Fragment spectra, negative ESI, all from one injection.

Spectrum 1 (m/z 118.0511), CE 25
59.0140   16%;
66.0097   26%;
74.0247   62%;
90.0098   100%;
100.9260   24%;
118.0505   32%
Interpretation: Ion formula C4H8NO3-; adduct and structure open. The spectrum may be mixed. Elutes at 205 s.

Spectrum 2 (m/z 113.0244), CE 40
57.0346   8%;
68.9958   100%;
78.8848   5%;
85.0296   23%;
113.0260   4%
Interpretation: Likely formula C5H6O3 ([M-H]-, ion C5H5O3-). Much of the strong signal is not assigned to this ion. The spectrum may be mixed. Elutes at 207 s.

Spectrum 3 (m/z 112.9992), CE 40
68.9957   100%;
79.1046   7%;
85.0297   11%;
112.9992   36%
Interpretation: Likely formula C3H2N2O3 ([M-H]-, ion C3HN2O3-). Much of the strong signal is not assigned to this ion. The spectrum may be mixed. Elutes at 210 s.

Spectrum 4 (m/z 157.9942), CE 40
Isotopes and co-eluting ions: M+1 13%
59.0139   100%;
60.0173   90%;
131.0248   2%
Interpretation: Neutral losses: H3PO4 to 60.0173. No formula scored well. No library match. Elutes at 213 s.

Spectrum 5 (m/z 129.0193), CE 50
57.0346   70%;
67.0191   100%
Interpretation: Ion formula C5H5O4-; adduct and structure open. (p = 1.00) The spectrum may be mixed. Elutes at 213 s.
Fragment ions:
- 57.0346: C3H5O- (loss of C2O3)
- 67.0191: C4H3O- (loss of CH2O3)

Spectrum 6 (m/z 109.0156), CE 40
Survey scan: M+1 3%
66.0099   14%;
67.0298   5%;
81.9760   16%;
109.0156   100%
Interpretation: Tentative composition C3HN4O-. Elutes at 216 s.

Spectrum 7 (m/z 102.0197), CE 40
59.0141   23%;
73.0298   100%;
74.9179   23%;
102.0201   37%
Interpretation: Likely formula C3H5NO3 ([M-H]-, ion C3H4NO3-). The spectrum may be mixed. Elutes at 219 s.

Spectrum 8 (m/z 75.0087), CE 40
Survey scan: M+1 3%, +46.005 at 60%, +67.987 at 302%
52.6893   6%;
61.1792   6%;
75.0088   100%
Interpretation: Tentative composition C2H3O3-. Another ion of the same compound would help confirm this. Elutes at 222 s.

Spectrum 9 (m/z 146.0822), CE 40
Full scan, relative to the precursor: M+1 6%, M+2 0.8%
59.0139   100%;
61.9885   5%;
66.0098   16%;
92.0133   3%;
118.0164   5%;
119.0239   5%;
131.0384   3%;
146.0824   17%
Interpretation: Likely formula C6H13NO3 ([M-H]-, ion C6H12NO3-). (p = 0.84). Elutes at 223 s.
Fragment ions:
- 59.0139: C2H3O2- (loss of C4H9NO)
- 146.0824: precursor

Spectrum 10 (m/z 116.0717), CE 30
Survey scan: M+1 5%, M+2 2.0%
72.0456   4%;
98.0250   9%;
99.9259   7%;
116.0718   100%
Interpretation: Likely formula C5H11NO2 ([M-H]-, ion C5H10NO2-). Elutes at 224 s.

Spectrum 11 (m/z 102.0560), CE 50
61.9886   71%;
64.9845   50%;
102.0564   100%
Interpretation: Ion formula C4H8NO2-; adduct and structure open. This scan alone may not settle the call. Much of the strong signal is not assigned to this ion. The spectrum may be mixed. Elutes at 226 s.

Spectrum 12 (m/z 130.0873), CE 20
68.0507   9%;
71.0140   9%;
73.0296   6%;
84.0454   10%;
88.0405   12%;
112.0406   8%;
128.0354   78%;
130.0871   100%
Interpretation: Ion formula C6H12NO2-; adduct and structure open. The spectrum may be mixed. Elutes at 227 s.

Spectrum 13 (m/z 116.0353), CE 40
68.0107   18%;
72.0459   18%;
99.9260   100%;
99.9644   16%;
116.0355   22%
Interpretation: Tentative composition C4H6NO3-. The spectrum may be mixed. Elutes at 227 s.

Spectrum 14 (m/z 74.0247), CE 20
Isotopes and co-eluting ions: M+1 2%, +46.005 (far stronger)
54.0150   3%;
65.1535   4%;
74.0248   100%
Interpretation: Tentative composition C2H4NO2-. Possibly formed in the source. Elutes at 227 s.

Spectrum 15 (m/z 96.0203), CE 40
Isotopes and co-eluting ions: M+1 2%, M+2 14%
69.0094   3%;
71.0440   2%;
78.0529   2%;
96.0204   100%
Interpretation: Likely formula C3H3N3O ([M-H]-, ion C3H2N3O-). Elutes at 228 s.

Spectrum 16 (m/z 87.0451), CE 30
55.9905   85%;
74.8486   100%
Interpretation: Ion formula C4H7O2-; adduct and structure open. Possibly formed in the source. The spectrum may be mixed. Elutes at 228 s.

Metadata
Instrument: Thermo Orbitrap Exploris 120
Sample metadata: run type: pooled QC; material: Colon; chromatography: HILIC; Premier ZHILIC column (2.1 × 100 mm, 1.7 μm)
Title: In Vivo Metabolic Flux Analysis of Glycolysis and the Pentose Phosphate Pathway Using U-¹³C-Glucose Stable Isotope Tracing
